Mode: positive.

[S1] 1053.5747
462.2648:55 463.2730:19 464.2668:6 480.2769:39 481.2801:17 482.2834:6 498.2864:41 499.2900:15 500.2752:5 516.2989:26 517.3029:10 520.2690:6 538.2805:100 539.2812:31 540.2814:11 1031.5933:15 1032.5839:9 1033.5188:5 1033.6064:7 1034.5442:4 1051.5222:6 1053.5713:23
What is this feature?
Ion formula C52H90N2NaO14S2+; adduct and structure open. Elutes at 4.2 min.

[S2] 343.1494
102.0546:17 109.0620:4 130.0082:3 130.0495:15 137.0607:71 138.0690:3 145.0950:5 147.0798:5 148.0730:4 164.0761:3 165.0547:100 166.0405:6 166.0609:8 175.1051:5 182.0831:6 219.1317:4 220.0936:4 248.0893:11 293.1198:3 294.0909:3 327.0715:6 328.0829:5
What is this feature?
Small ions: 130.0495 C5H8NO3+, 102.0546 C4H8NO2+. No formula scored well. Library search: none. Elutes at 2.4 min.

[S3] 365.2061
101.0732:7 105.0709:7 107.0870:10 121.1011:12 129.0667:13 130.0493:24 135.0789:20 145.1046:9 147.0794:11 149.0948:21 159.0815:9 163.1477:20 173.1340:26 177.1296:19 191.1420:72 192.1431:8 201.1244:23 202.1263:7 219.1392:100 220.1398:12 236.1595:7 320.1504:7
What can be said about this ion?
Small ions: 163.1477 C12H19+, 130.0493 C5H8NO3+, 121.1011 C9H13+. No formula scored well. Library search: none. Elutes at 3.1 min.

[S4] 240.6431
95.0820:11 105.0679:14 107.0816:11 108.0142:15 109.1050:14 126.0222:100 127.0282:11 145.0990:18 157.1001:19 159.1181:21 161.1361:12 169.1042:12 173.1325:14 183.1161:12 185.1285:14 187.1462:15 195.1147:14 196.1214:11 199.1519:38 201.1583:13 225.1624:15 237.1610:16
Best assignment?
No formula scored well. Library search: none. Elutes at 4.2 min.

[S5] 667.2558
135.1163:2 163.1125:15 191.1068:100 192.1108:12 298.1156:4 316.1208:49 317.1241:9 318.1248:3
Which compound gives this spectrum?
Small ions: 163.1125 C11H15O+. Formula candidates: C30H44NaO15+ 0.09. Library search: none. Elutes at 2.8 min.

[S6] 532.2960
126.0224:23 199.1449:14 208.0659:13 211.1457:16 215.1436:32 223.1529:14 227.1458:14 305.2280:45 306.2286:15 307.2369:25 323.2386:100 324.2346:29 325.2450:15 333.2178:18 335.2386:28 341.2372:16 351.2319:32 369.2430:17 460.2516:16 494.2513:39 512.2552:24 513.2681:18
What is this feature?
C26H46NO8S+; most likely C26H45NO8S as [M+H]+. No structure assigned. A better scan would help confirm this. Elutes at 3.6 min.
Peak assignments: 460.2516 = C26H38NO4S+ | 351.2319 = C24H31O2+ | 324.2346 = C19H34NOS+ | 323.2386 = C20H35OS+ | 305.2280 = C20H33S+ | 227.1458 = C13H23OS+ | 223.1529 = C10H23O5+ | 215.1436 = C15H19O+ | 126.0224 = C2H8NO3S+
Possible structures for C26H45NO8S [M+H]+ (probability): CC(CCC(=O)NCCS(=O)(=O)O)C1CCC2C3C(O)CC4C(O)C(O)CCC4(C)C3CC(O)C12C 0.04 | CC(CCC(=O)NCCS(=O)(=O)O)C1CCC2C3C(O)C(O)C4CC(O)CCC4(C)C3CC(O)C12C (in silico) 0.03 | CC(CCC(=O)NCCS(=O)(=O)O)C1CCC2(O)C3C(O)CC4CC(O)CC(O)C4(C)C3CCC12C 0.03 | something else 0.90

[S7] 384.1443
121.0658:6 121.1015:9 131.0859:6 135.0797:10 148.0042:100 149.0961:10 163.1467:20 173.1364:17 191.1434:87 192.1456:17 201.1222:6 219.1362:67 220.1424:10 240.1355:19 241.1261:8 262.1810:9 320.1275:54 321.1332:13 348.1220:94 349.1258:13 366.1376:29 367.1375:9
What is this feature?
Neutral losses: 2 H2O to 348.1220, CH2O2 + H2O to 320.1275. Small ions: 149.0961 C10H13O+, 131.0859 C10H11+, 121.1015 C9H13+. No formula scored well. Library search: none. Elutes at 3.7 min.

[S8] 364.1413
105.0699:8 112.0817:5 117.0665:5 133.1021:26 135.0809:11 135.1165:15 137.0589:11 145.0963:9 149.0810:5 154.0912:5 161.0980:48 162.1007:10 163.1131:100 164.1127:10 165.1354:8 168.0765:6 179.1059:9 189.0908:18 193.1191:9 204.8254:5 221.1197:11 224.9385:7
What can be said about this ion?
Small ions: 145.0963 C6H13N2O2+, 135.1165 C10H15+, 135.0809 C9H11O+, 105.0699 C8H9+. No formula scored well. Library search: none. Elutes at 2.9 min.

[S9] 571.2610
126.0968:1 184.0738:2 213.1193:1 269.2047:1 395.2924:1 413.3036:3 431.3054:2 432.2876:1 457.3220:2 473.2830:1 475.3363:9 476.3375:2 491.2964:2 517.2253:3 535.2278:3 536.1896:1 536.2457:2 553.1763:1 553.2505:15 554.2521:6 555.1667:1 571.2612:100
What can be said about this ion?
Neutral losses: H2O to 553.2505, HPO3 to 491.2964. No formula scored well. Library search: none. Elutes at 4.8 min.

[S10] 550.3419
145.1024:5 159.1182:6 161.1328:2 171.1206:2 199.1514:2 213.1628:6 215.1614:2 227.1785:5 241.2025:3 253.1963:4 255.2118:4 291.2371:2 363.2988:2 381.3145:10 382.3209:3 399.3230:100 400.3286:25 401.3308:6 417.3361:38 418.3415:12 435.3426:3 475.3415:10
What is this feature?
Ion formula C27H52NO8S+; adduct and structure open. Elutes at 4.8 min.

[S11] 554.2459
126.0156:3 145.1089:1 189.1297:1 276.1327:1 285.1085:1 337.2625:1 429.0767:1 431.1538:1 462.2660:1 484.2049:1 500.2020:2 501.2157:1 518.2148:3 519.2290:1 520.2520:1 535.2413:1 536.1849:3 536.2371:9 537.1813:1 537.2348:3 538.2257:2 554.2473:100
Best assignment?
Tentative composition C29H36N3O8+. A better scan would help confirm this. Elutes at 4.2 min.

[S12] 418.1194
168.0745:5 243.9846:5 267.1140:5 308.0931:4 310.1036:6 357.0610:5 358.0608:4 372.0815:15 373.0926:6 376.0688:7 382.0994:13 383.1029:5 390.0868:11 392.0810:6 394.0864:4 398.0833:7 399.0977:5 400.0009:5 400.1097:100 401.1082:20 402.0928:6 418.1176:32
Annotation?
Neutral losses: H2O to 400.1097, C2H4 to 390.0868, 2 H2O to 382.0994. No formula scored well. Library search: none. Elutes at 2.9 min.

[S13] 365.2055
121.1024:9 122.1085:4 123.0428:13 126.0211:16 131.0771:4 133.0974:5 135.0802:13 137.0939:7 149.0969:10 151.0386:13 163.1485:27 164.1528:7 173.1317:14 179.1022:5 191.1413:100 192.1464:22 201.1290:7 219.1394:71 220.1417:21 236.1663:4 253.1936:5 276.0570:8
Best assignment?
Small ions: 173.1317 C13H17+, 163.1485 C12H19+, 149.0969 C10H13O+. No formula scored well. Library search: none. Elutes at 3.8 min.

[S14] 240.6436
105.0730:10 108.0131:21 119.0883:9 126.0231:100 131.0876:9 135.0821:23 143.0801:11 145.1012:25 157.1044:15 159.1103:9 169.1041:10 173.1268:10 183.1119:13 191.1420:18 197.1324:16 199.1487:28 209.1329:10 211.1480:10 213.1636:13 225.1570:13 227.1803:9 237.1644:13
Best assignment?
No formula scored well. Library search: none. Elutes at 4.2 min.

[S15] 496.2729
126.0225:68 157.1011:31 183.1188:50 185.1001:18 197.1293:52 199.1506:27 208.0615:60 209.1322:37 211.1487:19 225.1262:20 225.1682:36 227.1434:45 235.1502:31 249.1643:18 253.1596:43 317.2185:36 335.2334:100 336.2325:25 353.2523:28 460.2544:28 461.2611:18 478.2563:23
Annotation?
Ion formula C26H42NO6S+; adduct and structure open. Elutes at 3.8 min.
Peak assignments: 461.2611 = C26H39NO4S+• | 353.2523 = C21H37O2S+ | 336.2325 = C23H30NO+ | 253.1596 = C18H21O+ | 249.1643 = C19H21+ | 235.1502 = C15H23S+ | 227.1434 = C16H19O+ | 225.1682 = C14H25S+ | 225.1262 = C16H17O+ | 211.1487 = C16H19+ | 209.1322 = C16H17+ | 208.0615 = C10H10NO4+ | 199.1506 = C12H23S+ | 185.1001 = C10H17OS+ | 183.1188 = C11H19S+ | 157.1011 = C12H13+ | 126.0225 = C2H8NO3S+

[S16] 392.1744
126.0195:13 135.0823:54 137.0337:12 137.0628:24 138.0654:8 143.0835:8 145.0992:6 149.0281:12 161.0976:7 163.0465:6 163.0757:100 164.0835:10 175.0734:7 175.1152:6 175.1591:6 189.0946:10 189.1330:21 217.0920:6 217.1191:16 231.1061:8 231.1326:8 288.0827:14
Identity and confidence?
Neutral losses: C8H13NO5 to 189.0946. No formula scored well. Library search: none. Elutes at 3.6 min.

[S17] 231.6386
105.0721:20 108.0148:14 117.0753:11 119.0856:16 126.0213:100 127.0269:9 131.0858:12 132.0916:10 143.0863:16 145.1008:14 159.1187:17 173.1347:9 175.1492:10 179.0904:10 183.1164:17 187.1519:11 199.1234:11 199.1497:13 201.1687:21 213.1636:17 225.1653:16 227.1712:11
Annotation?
No formula scored well. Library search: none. Elutes at 4.1 min.

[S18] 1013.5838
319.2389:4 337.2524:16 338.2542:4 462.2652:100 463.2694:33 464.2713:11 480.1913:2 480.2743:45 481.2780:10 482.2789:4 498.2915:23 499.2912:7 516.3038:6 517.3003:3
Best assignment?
Tentative composition C52H89N2O13S2+. This ion alone may not settle the call. Elutes at 4.1 min.

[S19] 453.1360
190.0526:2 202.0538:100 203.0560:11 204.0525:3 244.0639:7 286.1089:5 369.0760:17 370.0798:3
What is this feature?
No formula scored well. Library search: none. Elutes at 3.4 min.

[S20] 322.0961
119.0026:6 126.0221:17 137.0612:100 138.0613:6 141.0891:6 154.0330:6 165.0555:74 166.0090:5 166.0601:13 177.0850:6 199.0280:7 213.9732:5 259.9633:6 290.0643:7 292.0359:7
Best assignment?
No formula scored well. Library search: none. Elutes at 1.2 min.

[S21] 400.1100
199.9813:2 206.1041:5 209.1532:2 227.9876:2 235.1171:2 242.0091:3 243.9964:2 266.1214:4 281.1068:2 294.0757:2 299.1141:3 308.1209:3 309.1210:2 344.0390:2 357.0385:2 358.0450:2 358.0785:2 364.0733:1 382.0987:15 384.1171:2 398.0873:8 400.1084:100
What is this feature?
Neutral losses: H2O to 382.0987. No formula scored well. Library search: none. Elutes at 3.0 min.

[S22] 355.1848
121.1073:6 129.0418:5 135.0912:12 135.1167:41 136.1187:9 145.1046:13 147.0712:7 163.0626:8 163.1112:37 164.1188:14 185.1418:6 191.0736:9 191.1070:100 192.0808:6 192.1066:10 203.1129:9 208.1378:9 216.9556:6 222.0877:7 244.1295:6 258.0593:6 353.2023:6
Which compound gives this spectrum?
Small ions: 135.1167 C10H15+, 135.0912 C8H11N2+. No formula scored well. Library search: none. Elutes at 3.1 min.

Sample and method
Source given for the study: animalia
Instrument: maXis
Preparation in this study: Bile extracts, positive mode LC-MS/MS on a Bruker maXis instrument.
Method: positive mode LC-MS/MS, maXis
Material: bile
Dataset: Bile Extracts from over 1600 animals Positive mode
Keywords: Bile Acids, Animals, Bile Salts
Repository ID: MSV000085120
